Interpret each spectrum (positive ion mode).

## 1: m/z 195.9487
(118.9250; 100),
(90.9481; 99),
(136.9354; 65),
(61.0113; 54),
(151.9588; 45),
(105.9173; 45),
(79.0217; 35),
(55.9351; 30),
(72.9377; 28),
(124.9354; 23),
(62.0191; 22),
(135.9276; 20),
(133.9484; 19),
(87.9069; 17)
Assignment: Likely inorganic or metal-containing ion. RT 1.0 min.

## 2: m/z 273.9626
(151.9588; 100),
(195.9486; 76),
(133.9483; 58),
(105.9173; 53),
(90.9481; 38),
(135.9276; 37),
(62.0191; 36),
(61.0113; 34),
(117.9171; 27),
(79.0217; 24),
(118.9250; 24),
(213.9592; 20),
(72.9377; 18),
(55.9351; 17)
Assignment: Likely inorganic or metal-containing ion. RT 1.0 min.

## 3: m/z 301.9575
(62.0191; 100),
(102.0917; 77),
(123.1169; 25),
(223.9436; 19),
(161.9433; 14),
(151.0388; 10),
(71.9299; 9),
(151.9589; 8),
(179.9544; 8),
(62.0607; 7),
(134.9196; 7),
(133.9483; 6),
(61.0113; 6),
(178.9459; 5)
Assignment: Likely inorganic or metal-containing ion. RT 1.0 min.

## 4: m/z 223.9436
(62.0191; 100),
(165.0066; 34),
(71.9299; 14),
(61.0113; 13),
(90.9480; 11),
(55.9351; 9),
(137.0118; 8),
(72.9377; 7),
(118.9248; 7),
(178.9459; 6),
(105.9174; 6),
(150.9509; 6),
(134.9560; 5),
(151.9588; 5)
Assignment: Likely inorganic or metal-containing ion. RT 1.0 min.

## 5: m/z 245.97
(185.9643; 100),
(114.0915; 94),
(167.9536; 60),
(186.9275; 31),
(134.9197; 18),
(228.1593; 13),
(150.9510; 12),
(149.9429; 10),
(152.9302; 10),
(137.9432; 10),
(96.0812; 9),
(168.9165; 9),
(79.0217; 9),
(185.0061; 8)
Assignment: Likely inorganic or metal-containing ion. A better scan would help confirm this. RT 1.1 min.

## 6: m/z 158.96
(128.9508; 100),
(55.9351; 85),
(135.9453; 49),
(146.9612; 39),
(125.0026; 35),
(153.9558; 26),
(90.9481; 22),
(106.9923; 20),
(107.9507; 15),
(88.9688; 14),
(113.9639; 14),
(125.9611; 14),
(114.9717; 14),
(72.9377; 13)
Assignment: Likely inorganic or metal-containing ion. RT 1.1 min.

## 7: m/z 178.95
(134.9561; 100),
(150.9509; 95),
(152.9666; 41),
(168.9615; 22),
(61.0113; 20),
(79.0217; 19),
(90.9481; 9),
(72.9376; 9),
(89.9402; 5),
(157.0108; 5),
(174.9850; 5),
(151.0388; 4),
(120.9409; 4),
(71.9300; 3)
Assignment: Likely inorganic or metal-containing ion. RT 1.1 min.

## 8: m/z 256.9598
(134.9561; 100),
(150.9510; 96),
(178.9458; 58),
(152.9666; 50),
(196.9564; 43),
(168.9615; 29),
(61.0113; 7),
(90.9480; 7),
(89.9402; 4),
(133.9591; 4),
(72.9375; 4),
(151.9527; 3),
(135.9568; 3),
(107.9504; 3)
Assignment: Likely inorganic or metal-containing ion. RT 1.1 min.

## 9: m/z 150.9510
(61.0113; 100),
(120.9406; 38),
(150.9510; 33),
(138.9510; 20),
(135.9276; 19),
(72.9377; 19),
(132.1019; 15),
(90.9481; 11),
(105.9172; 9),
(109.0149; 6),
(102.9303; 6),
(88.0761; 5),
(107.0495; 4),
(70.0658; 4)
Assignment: Likely inorganic or metal-containing ion. RT 1.1 min.

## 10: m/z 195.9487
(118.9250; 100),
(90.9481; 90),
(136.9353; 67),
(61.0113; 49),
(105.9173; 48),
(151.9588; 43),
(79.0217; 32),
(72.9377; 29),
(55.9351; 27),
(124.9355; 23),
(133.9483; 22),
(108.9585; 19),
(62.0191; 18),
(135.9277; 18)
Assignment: Likely inorganic or metal-containing ion. RT 1.1 min.

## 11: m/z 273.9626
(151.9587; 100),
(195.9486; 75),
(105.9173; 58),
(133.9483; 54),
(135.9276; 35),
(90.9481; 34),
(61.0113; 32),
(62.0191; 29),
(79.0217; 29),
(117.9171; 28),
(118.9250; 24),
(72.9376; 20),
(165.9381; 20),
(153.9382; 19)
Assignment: Likely inorganic or metal-containing ion. RT 1.1 min.

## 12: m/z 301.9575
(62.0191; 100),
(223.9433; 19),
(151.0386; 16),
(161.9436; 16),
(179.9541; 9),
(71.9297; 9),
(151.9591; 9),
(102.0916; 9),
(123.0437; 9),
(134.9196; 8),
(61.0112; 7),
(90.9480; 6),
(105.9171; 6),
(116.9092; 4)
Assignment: Likely inorganic or metal-containing ion. RT 1.1 min.

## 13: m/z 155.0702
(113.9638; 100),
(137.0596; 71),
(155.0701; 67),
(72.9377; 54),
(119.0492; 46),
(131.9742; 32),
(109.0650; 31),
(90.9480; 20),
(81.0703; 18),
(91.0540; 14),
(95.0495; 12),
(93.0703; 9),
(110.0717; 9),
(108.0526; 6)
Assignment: Small ions: 110.0717 C5H8N3+, 109.0650 C7H9O+, 95.0495 C6H7O+, 93.0703 C7H9+, 91.0540 C7H7+, 81.0703 C6H9+. RT 1.1 min.

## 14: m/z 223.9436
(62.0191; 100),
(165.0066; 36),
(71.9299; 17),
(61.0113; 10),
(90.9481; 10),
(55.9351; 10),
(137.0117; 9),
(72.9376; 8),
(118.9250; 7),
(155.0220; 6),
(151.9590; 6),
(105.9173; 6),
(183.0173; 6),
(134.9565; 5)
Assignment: Likely inorganic or metal-containing ion. RT 1.1 min.

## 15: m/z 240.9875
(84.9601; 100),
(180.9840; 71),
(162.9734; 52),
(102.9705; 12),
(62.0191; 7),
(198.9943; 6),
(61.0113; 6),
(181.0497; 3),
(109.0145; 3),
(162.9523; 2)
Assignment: Likely inorganic or metal-containing ion. RT 1.1 min.

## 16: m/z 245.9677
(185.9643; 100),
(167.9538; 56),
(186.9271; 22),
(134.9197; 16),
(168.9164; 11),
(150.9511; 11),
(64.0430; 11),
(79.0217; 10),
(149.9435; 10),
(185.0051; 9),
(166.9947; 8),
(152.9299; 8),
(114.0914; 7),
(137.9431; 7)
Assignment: Likely inorganic or metal-containing ion. RT 1.1 min.

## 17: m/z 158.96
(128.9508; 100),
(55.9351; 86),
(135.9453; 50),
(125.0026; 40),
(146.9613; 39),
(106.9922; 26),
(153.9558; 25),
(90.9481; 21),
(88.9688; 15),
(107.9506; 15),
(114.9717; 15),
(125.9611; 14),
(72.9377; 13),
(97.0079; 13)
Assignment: Likely inorganic or metal-containing ion. RT 1.1 min.

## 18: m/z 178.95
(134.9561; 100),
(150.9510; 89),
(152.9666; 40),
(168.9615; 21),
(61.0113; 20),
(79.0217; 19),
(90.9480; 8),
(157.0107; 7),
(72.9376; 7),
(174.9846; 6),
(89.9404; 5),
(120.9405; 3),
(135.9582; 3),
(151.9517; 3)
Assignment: Likely inorganic or metal-containing ion. RT 1.1 min.

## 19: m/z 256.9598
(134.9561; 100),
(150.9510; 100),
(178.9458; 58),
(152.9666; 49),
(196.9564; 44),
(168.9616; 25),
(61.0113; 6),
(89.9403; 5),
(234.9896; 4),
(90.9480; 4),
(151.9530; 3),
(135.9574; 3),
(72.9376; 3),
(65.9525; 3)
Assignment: Likely inorganic or metal-containing ion. RT 1.1 min.

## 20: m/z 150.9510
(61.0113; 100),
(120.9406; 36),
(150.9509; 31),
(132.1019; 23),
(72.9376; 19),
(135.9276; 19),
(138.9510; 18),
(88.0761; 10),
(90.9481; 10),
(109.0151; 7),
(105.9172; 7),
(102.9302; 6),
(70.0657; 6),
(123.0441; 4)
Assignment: Likely inorganic or metal-containing ion. A better scan would help confirm this. RT 1.1 min.

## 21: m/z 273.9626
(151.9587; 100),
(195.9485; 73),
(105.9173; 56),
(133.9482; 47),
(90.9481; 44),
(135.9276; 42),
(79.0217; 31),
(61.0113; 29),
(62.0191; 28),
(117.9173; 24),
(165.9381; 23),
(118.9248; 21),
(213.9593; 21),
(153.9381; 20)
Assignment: Likely inorganic or metal-containing ion. RT 1.2 min.

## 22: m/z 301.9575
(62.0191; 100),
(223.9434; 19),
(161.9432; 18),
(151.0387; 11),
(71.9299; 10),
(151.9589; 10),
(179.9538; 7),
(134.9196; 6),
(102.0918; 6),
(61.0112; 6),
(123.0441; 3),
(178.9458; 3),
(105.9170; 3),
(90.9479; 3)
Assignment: Likely inorganic or metal-containing ion. RT 1.2 min.

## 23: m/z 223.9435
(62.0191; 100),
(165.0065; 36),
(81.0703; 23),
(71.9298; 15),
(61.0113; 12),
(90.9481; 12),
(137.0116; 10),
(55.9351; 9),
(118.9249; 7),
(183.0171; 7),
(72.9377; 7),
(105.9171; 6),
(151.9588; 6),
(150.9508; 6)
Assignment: Likely inorganic or metal-containing ion. RT 1.2 min.

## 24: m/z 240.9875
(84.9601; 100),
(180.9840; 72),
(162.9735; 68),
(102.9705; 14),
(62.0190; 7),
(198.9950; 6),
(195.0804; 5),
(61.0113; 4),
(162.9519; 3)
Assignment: Likely inorganic or metal-containing ion. RT 1.2 min.

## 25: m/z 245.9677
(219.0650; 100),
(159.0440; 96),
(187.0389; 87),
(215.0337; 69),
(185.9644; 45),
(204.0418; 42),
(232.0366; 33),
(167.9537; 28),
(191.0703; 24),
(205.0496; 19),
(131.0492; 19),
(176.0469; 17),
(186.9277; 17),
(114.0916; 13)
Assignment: Likely inorganic or metal-containing ion. A better scan would help confirm this. RT 1.2 min.

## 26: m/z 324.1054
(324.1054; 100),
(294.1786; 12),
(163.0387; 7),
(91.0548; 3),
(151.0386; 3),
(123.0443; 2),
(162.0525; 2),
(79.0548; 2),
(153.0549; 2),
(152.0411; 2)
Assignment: Small ions: 153.0549 C8H9O3+, 123.0443 C7H7O2+, 91.0548 C7H7+, 79.0548 C6H7+. RT 1.2 min.

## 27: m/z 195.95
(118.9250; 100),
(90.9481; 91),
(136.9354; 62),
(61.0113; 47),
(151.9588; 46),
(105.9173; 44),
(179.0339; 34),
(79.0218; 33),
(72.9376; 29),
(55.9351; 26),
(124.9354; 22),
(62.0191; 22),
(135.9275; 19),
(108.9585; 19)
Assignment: Likely inorganic or metal-containing ion. RT 1.3 min.

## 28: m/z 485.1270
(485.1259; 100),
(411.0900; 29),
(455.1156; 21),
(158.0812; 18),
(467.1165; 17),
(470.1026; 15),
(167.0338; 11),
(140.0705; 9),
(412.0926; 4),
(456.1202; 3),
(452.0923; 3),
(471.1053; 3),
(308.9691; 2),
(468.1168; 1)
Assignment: Small ions: 158.0812 C7H12NO3+, 140.0705 C7H10NO2+. RT 1.3 min.

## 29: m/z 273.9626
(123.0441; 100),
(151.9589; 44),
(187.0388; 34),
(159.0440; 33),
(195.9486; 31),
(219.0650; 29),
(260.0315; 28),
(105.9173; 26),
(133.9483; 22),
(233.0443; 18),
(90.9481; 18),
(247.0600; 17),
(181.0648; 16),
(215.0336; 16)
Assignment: Likely inorganic or metal-containing ion. A better scan would help confirm this. RT 1.3 min.

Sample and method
Sample origin: Euphorbiaceae
Acquired on: Q-Exactive Plus
Preparation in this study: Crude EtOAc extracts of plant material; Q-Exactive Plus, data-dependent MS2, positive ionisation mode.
Method: Q-Exactive Plus, ddMS2, positive mode
Extract: ethyl acetate
Setting: New Caledonia
Material: plant crude extract
Data set: New Caledonian Euphorbiaceae part1
Tags: euphorbiaceae, new-caledonia
